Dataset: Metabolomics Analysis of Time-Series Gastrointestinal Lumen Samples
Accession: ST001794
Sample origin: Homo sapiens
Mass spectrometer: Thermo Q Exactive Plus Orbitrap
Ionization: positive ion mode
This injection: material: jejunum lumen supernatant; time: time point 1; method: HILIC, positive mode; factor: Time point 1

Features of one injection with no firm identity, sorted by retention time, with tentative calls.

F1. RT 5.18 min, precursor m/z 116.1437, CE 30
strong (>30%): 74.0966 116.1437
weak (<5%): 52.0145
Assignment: Likely formula C7H17N ([M+H]+, ion C7H18N+). Class: Organonitrogen compounds. A better scan would help confirm this.
Peak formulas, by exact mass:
  74.0966 C4H12N+
  116.1437 C7H18N+ (precursor)
Possible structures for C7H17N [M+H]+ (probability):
  CCCN(CC)CC: 25%
  N-methyl-N-propan-2-ylpropan-2-amine, CC(C)N(C)C(C)C: 4%
  N-methyl-N-propan-2-ylpropan-1-amine, CCCN(C)C(C)C: 4%
  not listed: 67%

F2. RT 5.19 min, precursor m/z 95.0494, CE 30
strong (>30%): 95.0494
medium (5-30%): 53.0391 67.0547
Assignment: Likely formula C6H6O ([M+H]+, ion C6H7O+).
Peak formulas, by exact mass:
  53.0391 C4H5+
  67.0547 C5H7+
  95.0494 C6H7O+ (precursor)
Possible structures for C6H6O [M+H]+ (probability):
  Phenol, Oc1ccccc1: 41%
  bicyclo[2.2.0]hex-5-en-2-one, O=C1CC2C=CC12: 4%
  not listed: 55%

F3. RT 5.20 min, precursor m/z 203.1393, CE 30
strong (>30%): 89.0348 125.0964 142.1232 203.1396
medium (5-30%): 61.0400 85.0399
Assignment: Composition C9H19N2O3+; not identified further.
Peak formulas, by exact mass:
  85.0399 C3H5N2O+
  89.0348 C2H5N2O2+
  125.0964 C8H13O+
  142.1232 C8H16NO+
  203.1396 C9H19N2O3+ (precursor)
Possible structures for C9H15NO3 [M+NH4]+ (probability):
  prima-1, O=C1C2CCN(CC2)C1(CO)CO: 30%
  not listed: 70%

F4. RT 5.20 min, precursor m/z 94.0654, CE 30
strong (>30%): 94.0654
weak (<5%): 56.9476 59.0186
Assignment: Composition C6H8N+; not identified further. A better scan would help confirm this.

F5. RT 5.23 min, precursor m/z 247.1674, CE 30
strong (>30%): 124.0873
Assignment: Composition C12H19N6+; not identified further. A better scan would help confirm this.
Peak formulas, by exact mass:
  124.0873 C6H10N3+

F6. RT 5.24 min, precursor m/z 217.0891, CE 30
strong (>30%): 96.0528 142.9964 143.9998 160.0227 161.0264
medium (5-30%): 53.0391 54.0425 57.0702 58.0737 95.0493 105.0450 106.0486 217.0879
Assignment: Reads as magnesium adduct ion (MgC4H16N3O4Na+).

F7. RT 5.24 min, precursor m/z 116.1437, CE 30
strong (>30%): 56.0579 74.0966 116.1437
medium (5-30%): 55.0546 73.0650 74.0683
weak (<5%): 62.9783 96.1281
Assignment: Likely formula C7H17N ([M+H]+, ion C7H18N+). Class: Organonitrogen compounds.
Peak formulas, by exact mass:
  55.0546 C4H7+
  74.0966 C4H12N+
  116.1437 C7H18N+ (precursor)
Possible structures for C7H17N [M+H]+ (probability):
  CCCN(CC)CC: 27%
  N-methyl-N-propan-2-ylpropan-1-amine, CCCN(C)C(C)C: 5%
  2,4-dimethylpentan-3-amine, CC(C)C(N)C(C)C: 5%
  not listed: 63%

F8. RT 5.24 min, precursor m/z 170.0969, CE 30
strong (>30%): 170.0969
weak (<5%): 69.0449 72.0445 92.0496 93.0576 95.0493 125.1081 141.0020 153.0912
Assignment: Composition C12H12N+; not identified further.

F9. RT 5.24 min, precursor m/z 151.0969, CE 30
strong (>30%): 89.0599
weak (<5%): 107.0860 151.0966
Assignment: Likely formula C6H14O4 ([M+H]+, ion C6H15O4+).
Peak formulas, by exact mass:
  89.0599 C4H9O2+
  151.0966 C6H15O4+ (precursor)
Possible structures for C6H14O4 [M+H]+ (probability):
  Triethylene glycol, OCCOCCOCCO: 41%
  not listed: 59%

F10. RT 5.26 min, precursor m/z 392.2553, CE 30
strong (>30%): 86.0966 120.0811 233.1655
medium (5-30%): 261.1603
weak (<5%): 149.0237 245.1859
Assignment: [M+H]+ of C21H33N3O4; a weak lead is Phe-Leu-Ile, CCC(C)C(NC(=O)C(CC(C)C)NC(=O)C(N)Cc1ccccc1)C(=O)O or something close to it. Class: Polypeptides.
Peak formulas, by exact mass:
  86.0966 C5H12N+
  120.0811 C8H10N+
  149.0237 C8H5O3+
  233.1655 C14H21N2O+
  245.1859 C12H25N2O3+
  261.1603 C15H21N2O2+

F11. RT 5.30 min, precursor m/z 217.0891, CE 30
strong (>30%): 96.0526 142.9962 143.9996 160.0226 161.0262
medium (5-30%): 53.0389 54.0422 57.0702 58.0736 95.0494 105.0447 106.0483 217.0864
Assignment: Reads as magnesium adduct ion (MgC4H16N3O4Na+).

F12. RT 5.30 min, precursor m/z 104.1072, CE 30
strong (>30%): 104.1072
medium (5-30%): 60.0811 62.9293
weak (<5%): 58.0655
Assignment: C5H14NO, seen as [M]+; assigned to Choline, C[N+](C)(C)CCO.

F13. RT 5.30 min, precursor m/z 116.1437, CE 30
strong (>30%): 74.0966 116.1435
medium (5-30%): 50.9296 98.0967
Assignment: Likely formula C7H17N ([M+H]+, ion C7H18N+). Class: Organonitrogen compounds.
Peak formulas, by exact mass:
  74.0966 C4H12N+
  116.1435 C7H18N+ (precursor)
Possible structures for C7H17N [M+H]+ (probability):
  CCCN(CC)CC: 28%
  N-methyl-N-propan-2-ylpropan-1-amine, CCCN(C)C(C)C: 6%
  N-methyl-N-propan-2-ylpropan-2-amine, CC(C)N(C)C(C)C: 5%
  not listed: 61%

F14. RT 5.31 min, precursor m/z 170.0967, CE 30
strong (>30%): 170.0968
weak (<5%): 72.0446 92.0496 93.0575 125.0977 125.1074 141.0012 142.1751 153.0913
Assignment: Composition C12H12N+; not identified further.

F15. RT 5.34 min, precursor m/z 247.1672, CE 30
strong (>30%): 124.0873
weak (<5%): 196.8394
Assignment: Best ion formula, uncertain: C12H19N6+.
Peak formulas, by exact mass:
  124.0873 C6H10N3+
